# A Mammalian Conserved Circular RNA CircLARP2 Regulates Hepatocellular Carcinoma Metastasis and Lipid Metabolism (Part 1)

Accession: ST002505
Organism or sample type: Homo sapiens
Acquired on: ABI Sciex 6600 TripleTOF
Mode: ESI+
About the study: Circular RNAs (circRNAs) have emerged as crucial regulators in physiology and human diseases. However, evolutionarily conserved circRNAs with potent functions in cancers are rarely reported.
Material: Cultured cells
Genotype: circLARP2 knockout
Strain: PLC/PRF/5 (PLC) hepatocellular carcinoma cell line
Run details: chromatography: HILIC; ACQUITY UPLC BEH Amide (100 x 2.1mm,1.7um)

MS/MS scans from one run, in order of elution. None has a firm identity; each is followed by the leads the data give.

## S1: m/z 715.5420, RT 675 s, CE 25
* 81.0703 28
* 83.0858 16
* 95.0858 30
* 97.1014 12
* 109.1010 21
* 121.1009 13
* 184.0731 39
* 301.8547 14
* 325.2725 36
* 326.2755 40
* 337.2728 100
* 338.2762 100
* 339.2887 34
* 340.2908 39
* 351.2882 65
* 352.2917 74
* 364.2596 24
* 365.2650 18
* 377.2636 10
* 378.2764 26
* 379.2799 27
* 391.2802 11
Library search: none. No formula scored well. Fragments with one fitting formula: 121.1009 C9H13+, 109.1010 C8H13+, 97.1014 C7H13+, 95.0858 C7H11+, 83.0858 C6H11+, 81.0703 C6H9+.

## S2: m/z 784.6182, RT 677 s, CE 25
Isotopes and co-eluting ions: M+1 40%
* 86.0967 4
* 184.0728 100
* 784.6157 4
Composition C45H87NO7P+; not identified further. A better scan would help confirm this. Confidence 0.91.
Fragment ions: 86.0967 C5H12N+; 184.0728 C5H15NO4P+; 784.6157 C45H87NO7P+ precursor

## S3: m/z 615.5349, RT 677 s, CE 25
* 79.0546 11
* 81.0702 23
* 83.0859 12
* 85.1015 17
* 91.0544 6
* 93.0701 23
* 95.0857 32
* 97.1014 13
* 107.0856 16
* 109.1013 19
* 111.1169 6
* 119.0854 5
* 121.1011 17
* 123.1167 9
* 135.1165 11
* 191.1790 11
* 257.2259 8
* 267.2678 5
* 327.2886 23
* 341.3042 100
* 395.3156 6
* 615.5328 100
Ion formula probably C40H71O4+. Class: Glycerolipids. Confidence 0.87.
Fragment ions: 79.0546 C6H7+; 81.0702 C6H9+; 83.0859 C6H11+; 85.1015 C6H13+; 91.0544 C7H7+; 93.0701 C7H9+; 95.0857 C7H11+; 97.1014 C7H13+; 107.0856 C8H11+; 109.1013 C8H13+; 111.1169 C8H15+; 119.0854 C9H11+; 121.1011 C9H13+; 123.1167 C9H15+; 135.1165 C10H15+; 191.1790 C14H23+; 257.2259 C19H29+; 267.2678 C18H35O+; 327.2886 C20H39O3+; 341.3042 C21H41O3+; 395.3156 C24H43O4+; 615.5328 C40H71O4+ precursor

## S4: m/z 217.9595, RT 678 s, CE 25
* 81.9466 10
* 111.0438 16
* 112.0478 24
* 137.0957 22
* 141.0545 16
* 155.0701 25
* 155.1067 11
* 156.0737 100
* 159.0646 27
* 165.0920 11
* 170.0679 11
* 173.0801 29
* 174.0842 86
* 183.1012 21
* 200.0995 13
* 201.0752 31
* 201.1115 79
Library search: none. No formula scored well.

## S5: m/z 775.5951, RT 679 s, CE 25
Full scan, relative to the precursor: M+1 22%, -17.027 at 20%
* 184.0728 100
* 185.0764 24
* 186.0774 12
Ion formula probably C42H84N2O8P+. This ion alone may not settle the call. Confidence 0.79.
Fragment ions: 184.0728 C5H15NO4P+

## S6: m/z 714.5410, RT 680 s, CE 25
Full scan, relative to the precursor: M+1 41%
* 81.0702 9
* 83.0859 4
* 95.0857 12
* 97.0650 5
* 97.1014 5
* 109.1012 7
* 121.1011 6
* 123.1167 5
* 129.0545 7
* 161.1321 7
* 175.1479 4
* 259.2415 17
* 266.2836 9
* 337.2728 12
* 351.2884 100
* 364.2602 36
Composition C40H77NO7P+; not identified further.

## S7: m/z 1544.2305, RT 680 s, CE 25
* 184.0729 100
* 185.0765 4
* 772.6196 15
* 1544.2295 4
Likely the lipid PC O-36:2 (C44H86NO7P, [2M+H]+). This ion alone may not settle the call. Confidence 0.83.
Fragment ions: 184.0729 C5H15NO4P+; 1544.2295 C88H173N2O14P2+ precursor

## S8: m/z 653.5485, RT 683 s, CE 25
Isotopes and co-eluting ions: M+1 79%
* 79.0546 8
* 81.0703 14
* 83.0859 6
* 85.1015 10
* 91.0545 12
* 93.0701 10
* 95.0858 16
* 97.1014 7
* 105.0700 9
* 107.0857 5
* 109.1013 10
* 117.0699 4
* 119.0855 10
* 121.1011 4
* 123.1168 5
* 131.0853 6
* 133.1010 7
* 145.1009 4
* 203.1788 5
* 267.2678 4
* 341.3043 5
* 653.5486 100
Ion formula probably C43H73O4+. Confidence 0.88.
Fragment ions: 79.0546 C6H7+; 81.0703 C6H9+; 83.0859 C6H11+; 85.1015 C6H13+; 91.0545 C7H7+; 93.0701 C7H9+; 95.0858 C7H11+; 97.1014 C7H13+; 105.0700 C8H9+; 107.0857 C8H11+; 109.1013 C8H13+; 117.0699 C9H9+; 119.0855 C9H11+; 121.1011 C9H13+; 123.1168 C9H15+; 131.0853 C10H11+; 133.1010 C10H13+; 145.1009 C11H13+; 203.1788 C15H23+; 267.2678 C18H35O+; 341.3043 C21H41O3+; 653.5486 C43H73O4+ precursor
